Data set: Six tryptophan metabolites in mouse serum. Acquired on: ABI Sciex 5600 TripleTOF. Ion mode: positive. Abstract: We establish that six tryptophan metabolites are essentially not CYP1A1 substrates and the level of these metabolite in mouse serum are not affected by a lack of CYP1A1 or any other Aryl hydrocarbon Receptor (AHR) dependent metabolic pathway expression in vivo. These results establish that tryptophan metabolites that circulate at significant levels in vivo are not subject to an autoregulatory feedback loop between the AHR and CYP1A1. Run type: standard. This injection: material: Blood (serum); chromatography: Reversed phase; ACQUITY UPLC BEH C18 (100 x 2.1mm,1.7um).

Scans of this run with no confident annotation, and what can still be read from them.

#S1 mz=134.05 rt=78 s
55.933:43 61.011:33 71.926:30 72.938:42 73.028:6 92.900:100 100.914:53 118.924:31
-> Likely inorganic or metal-containing ion. (p = 0.80)

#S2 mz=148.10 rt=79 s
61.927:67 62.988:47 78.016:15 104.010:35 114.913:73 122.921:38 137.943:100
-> Likely inorganic or metal-containing ion. A better scan would help confirm this. (p = 0.78)

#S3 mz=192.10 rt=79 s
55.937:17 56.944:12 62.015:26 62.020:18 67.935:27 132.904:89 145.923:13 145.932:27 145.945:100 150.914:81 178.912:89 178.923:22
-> Likely inorganic or metal-containing ion. A better scan would help confirm this. (p = 0.78)

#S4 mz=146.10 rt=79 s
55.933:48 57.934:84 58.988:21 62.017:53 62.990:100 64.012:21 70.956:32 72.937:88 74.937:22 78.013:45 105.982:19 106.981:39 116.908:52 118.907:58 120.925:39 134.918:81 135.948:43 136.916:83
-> Likely inorganic or metal-containing ion. A better scan would help confirm this. (p = 0.78)

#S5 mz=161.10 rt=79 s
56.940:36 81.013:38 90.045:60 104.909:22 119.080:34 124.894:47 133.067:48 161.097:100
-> Likely inorganic or metal-containing ion. A better scan would help confirm this. (p = 0.78)

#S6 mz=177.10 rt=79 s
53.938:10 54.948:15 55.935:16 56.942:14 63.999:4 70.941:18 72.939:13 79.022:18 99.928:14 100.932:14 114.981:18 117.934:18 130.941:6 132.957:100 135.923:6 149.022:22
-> Likely inorganic or metal-containing ion. (p = 0.80)

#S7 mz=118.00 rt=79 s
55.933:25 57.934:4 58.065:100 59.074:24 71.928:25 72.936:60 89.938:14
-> Likely inorganic or metal-containing ion. (p = 0.80)

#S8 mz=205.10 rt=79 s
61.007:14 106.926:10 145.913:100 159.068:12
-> Likely inorganic or metal-containing ion. A better scan would help confirm this. (p = 0.78)

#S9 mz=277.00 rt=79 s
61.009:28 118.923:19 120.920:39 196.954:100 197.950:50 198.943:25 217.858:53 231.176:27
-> Likely inorganic or metal-containing ion. A better scan would help confirm this. (p = 0.78)

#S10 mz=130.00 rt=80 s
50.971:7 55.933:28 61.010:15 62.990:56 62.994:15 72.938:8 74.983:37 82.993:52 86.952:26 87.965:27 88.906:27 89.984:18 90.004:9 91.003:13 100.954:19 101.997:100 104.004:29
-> Likely inorganic or metal-containing ion. A better scan would help confirm this. (p = 0.78)

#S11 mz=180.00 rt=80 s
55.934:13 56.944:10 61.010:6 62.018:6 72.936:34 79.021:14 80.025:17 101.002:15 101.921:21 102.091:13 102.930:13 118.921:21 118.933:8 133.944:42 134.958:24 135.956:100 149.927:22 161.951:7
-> Likely inorganic or metal-containing ion. (p = 0.80)

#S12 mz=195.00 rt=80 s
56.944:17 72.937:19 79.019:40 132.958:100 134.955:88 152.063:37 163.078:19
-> Likely inorganic or metal-containing ion. A better scan would help confirm this. (p = 0.78)

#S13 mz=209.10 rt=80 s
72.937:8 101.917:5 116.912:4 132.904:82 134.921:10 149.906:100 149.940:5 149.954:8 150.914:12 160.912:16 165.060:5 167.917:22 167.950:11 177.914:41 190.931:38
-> Likely inorganic or metal-containing ion. (p = 0.80)

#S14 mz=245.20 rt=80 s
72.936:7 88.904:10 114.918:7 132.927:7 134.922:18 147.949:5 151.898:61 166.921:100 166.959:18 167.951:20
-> Likely inorganic or metal-containing ion. (p = 0.80)

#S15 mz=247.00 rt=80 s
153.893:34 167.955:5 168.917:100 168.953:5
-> Likely inorganic or metal-containing ion. (p = 0.80)

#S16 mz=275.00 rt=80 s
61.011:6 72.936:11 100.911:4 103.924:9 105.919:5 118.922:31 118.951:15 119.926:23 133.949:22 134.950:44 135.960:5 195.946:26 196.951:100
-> Likely inorganic or metal-containing ion. (p = 0.80)

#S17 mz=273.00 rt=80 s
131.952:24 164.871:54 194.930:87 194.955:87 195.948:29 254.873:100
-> Likely inorganic or metal-containing ion. A better scan would help confirm this. (p = 0.78)

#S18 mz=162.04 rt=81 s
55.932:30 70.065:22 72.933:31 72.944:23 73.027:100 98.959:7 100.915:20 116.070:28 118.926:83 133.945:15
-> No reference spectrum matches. No confident formula.

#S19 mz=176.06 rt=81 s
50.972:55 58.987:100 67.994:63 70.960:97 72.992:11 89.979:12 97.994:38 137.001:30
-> Likely inorganic or metal-containing ion. A better scan would help confirm this. (p = 0.78)

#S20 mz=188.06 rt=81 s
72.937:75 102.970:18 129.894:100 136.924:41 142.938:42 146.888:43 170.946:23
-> Likely inorganic or metal-containing ion. A better scan would help confirm this. (p = 0.78)

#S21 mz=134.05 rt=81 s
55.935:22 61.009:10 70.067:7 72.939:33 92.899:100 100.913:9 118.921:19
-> Likely inorganic or metal-containing ion. (p = 0.80)

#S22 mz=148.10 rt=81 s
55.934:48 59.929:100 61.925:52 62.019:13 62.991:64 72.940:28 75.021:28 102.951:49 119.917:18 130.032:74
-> Likely inorganic or metal-containing ion. A better scan would help confirm this. (p = 0.78)

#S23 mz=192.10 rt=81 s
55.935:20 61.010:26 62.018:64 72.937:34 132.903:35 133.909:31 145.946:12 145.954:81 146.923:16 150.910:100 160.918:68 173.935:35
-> Likely inorganic or metal-containing ion. A better scan would help confirm this. (p = 0.78)

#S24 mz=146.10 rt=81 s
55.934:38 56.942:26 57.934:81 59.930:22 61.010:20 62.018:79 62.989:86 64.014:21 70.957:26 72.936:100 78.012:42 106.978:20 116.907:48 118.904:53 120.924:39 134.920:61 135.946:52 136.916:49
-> Likely inorganic or metal-containing ion. A better scan would help confirm this. (p = 0.78)

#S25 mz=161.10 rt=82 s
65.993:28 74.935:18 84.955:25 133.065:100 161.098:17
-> Likely inorganic or metal-containing ion. A better scan would help confirm this. (p = 0.78)
